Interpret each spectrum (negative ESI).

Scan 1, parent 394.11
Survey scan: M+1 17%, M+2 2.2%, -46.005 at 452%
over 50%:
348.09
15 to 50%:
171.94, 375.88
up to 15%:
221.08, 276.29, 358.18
Tentative composition C17H20N3O6S-. This ion alone may not settle the call. tR 21.0 min. Energy setting: 35.

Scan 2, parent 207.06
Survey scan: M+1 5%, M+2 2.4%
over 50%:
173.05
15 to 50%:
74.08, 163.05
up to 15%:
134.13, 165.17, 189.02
Tentative composition C10H11N2OS-. Possibly formed in the source. tR 21.0 min. Energy setting: 35.

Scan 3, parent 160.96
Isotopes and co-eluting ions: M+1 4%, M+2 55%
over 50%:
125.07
Tentative composition C6H3Cl2O-. Possibly formed in the source. tR 21.0 min. Energy setting: 35.

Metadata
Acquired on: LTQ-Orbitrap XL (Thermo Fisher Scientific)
Sample metadata: blank injection
Study: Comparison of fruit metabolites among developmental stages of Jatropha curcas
